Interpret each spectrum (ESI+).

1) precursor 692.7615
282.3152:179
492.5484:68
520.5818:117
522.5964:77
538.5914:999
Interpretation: Reads as inorganic or metal-containing ion. Retention time: 9.7 min.

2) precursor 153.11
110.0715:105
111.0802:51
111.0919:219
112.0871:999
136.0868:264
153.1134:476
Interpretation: Unknown. Retention time: 9.6 min.

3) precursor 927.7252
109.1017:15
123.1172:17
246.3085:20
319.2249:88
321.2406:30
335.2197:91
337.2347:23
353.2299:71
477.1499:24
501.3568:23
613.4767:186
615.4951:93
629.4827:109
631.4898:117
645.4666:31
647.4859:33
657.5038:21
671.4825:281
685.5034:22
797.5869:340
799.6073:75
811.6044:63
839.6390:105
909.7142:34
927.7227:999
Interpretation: Low-mass fragments fit 123.1172 C9H15+. Retention time: 9.7 min.

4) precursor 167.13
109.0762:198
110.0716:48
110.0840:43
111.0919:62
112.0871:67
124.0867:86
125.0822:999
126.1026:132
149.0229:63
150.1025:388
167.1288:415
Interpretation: Low-mass fragments fit 150.1025 C8H12N3+, 126.1026 C6H12N3+, 125.0822 C5H9N4+, 124.0867 C6H10N3+, 112.0871 C5H10N3+, 111.0919 C6H11N2+, 109.0762 C6H9N2+. Retention time: 9.6 min.

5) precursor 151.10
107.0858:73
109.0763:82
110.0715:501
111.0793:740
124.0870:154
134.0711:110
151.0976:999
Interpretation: Low-mass fragments fit 110.0715 C5H8N3+, 109.0763 C6H9N2+, 107.0858 C8H11+. Often a marker: 110.0715 (histidine immonium); isomers are possible. Retention time: 9.7 min.

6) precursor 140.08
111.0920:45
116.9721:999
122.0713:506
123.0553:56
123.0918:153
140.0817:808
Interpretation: Low-mass fragments fit 123.0553 C6H7N2O+, 122.0713 C6H8N3+. Retention time: 9.7 min.

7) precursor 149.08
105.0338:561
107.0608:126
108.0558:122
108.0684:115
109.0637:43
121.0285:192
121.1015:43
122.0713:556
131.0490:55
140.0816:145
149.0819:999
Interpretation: Unknown. Retention time: 9.7 min.

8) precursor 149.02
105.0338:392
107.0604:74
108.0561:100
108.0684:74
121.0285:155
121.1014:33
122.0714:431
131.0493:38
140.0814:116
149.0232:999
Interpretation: Not annotated. Retention time: 9.6 min.

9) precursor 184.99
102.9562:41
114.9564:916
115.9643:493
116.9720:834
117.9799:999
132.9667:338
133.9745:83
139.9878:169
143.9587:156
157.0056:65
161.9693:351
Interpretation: Reads as inorganic or metal-containing ion. Retention time: 9.7 min.

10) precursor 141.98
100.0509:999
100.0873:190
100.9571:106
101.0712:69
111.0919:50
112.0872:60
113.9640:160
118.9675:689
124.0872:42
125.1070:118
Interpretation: Not annotated. Retention time: 9.7 min.

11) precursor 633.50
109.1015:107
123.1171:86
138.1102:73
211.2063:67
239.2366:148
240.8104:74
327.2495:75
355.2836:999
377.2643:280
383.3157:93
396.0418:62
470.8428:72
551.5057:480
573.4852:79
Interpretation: Low-mass fragments fit 123.1171 C9H15+, 109.1015 C8H13+. Retention time: 9.7 min.

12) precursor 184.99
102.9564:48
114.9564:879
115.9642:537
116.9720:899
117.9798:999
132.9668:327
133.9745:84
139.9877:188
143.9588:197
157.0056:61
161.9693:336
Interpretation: Reads as inorganic or metal-containing ion. Retention time: 9.8 min.

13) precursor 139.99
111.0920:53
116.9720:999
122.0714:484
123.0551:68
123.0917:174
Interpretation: Unknown. Retention time: 9.7 min.

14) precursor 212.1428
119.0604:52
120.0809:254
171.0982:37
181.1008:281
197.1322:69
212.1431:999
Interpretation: Low-mass fragments fit 120.0809 C8H10N+. Often a marker: 120.0809 (phenylalanine immonium); isomers are possible. Retention time: 9.7 min.

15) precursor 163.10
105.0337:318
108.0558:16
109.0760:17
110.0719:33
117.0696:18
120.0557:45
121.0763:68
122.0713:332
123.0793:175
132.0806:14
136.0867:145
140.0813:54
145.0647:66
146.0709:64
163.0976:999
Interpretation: Low-mass fragments fit 121.0763 C7H9N2+, 117.0696 C9H9+. Retention time: 9.6 min.

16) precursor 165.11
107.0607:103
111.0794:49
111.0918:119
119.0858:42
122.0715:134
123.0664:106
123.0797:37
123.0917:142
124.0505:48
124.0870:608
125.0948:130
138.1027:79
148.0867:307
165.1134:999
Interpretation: Low-mass fragments fit 111.0918 C6H11N2+. Retention time: 9.7 min.

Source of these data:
The study covers: Homo sapiens, Felis catus
Instrument: qExactive
Method: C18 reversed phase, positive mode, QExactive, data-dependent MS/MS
Extract: 70% methanol swab extract
Title: Fermentation Festival Samples GNPS
Tags: Fermentation
